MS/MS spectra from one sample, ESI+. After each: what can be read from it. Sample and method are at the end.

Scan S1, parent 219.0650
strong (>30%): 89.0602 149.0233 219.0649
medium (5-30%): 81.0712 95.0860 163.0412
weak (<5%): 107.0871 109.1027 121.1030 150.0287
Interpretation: Ion formula probably C12H11O4+. Possibly formed in the source. RT 5.2 min.

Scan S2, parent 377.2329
strong (>30%): 149.0233
medium (5-30%): 81.0705 [C6H9+] 99.0808 [C6H11O+] 117.0912 [C6H13O2+] 150.0266
weak (<5%): 83.0861 [C6H11+] 99.0445 167.0338 249.1119
Interpretation: C22H33O5+; most likely C22H32O5 as [M+H]+. No structure assigned. A better scan would help confirm this. RT 5.2 min.

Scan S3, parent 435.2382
strong (>30%): 109.1014 [C8H13+] 127.1118 [C8H15O+]
medium (5-30%): 83.0861 [C6H11+] 97.1016 [C7H13+] 125.0962 128.1151 143.1066 [C8H15O2+] 149.0232
weak (<5%): 81.0704
Interpretation: Ion formula probably C24H35O7+. This ion alone may not settle the call. RT 5.2 min.

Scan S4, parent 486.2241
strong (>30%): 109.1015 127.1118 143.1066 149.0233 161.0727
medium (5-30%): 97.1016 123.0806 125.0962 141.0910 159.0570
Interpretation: Ranked ion formulas (unconfirmed): C23H37NO8P+ (score 0.64, explains 93%). The first would be C23H36NO8P as [M+H]+. Assuming C23H37NO8P+: peaks explained: 143.1066 C8H15O2+, 141.0910 C8H13O2+, 127.1118 C8H15O+, 109.1015 C8H13+, 97.1016 C7H13+. RT 5.2 min.

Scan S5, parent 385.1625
strong (>30%): 109.1015 [C8H13+] 149.0233 259.0575 [C12H12NaO5+ (loss of C8H14O)] 385.1619 [C20H26NaO6+ (precursor)]
medium (5-30%): 95.0860 [C7H11+] 107.0858 [C8H11+] 127.1118 [C8H15O+] 150.0266 260.0611 275.0524 [C12H12NaO6+ (loss of C8H14)]
Interpretation: C20H26NaO6+; most likely C20H26O6 as [M+Na]+. No structure assigned. RT 5.2 min.

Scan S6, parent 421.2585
strong (>30%): 109.1015 [C8H13+] 127.1118 [C8H15O+]
medium (5-30%): 111.1171 [C8H15+] 128.1151 129.1273 [C8H17O+] 149.0233
weak (<5%): 83.0861 [C6H11+] 110.1048 167.0338
Interpretation: C24H37O6+; most likely C24H36O6 as [M+H]+. No structure assigned. RT 5.2 min.

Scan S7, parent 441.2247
strong (>30%): 167.1042 [C8H16NaO2+] 315.1199 [C16H20NaO5+ (loss of C8H14O)] 441.2246 [C24H34NaO6+ (precursor)]
medium (5-30%): 189.0157 [C8H6NaO4+] 316.1232
weak (<5%): 109.1014 [C8H13+] 127.1119 [C8H15O+] 149.0232 168.1075 317.1345 [C16H22NaO5+ (loss of C8H12O)]
Interpretation: C24H34NaO6+; most likely C24H34O6 as [M+Na]+. No structure assigned. RT 5.2 min.
Possible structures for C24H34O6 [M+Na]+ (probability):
- 0.46 bis(2-ethyl-5-oxohexyl) benzene-1,2-dicarboxylate, CCC(CCC(C)=O)COC(=O)c1ccccc1C(=O)OCC(CC)CCC(C)=O
- 0.05 dioctanoyl benzene-1,2-dicarboxylate, CCCCCCCC(=O)OC(=O)c1ccccc1C(=O)OC(=O)CCCCCCC
- 0.04 bis(2-ethylhexanoyl) benzene-1,2-dicarboxylate, CCCCC(CC)C(=O)OC(=O)c1ccccc1C(=O)OC(=O)C(CC)CCCC
- 0.45 other

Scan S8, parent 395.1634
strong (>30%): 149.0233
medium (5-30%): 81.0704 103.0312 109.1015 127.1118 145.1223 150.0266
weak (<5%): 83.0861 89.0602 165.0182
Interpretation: Ranked ion formulas (unconfirmed): C19H27N2O5S+ (score 0.56, explains 92%). The first would be C19H26N2O5S as [M+H]+. Assuming C19H27N2O5S+: peaks explained: 145.1223 C8H17O2+, 127.1118 C8H15O+, 109.1015 C8H13+, 81.0704 C6H9+. RT 5.2 min.

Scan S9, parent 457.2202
strong (>30%): 109.1015 [C8H13+] 127.1119 [C8H15O+] 331.1149 [C16H20NaO6+ (loss of C8H14O)] 457.2200 [C24H34NaO7+ (precursor)]
medium (5-30%): 149.0234 183.0992 [C8H16NaO3+] 189.0159 [C8H6NaO4+] 315.1200 [C16H20NaO5+ (loss of C8H14O2)] 332.1181 385.1619 [C20H26NaO6+ (loss of C4H8O)]
Interpretation: Ion formula probably C24H34NaO7+. RT 5.2 min.

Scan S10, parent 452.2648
strong (>30%): 127.1119 [C8H15O+]
medium (5-30%): 97.1016 [C7H13+] 109.1015 [C8H13+] 125.0963 128.1151 143.1067 [C8H15O2+] 149.0233
weak (<5%): 83.0861 [C6H11+]
Interpretation: Ion formula probably C24H38NO7+. This ion alone may not settle the call. RT 5.2 min.

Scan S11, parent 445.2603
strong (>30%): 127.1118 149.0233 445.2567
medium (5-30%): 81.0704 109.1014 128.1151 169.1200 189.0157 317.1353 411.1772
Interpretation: Low-mass fragments fit 127.1118 C8H15O+, 109.1014 C8H13+, 81.0704 C6H9+. RT 5.2 min.

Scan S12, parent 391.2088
strong (>30%): 149.0233
medium (5-30%): 99.0808 [C6H11O+] 109.1015 [C8H13+] 115.0392 [C5H7O3+] 127.1118 [C8H15O+] 150.0266 167.0337 [C8H7O4+]
weak (<5%): 113.0599 [C6H9O2+] 113.0963 117.0912 [C6H13O2+]
Interpretation: Ion formula probably C20H32NaO6+. This ion alone may not settle the call. RT 5.2 min.

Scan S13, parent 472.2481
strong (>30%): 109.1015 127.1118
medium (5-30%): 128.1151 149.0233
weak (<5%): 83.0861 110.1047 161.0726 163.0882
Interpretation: Low-mass fragments fit 127.1118 C8H15O+, 109.1015 C8H13+. RT 5.2 min.

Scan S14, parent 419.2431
strong (>30%): 109.1015 [C8H13+] 127.1118 [C8H15O+] 149.0233
medium (5-30%): 83.0861 [C6H11+] 97.1016 [C7H13+] 111.1170 [C8H15+] 125.0962 128.1151 129.1273 [C8H17O+] 143.1066 [C8H15O2+]
Interpretation: Ion formula probably C24H35O6+. RT 5.2 min.

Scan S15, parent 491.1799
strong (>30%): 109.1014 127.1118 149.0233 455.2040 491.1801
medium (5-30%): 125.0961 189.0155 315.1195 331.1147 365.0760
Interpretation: Mass differences fit HCl to 455.2040. Low-mass fragments fit 127.1118 C8H15O+, 109.1014 C8H13+. RT 5.2 min.

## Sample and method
Species named by the depositors: Bike
Acquired on: Q Exactive
Preparation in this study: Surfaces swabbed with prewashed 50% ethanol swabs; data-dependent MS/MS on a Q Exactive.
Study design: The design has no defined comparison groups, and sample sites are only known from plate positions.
Material: swab of bike, helmet or lock surface
Extract: 50% ethanol swab
Setting: bike and helmet surfaces
Project: Wide MS Course Human Habitat Group 1
Accession: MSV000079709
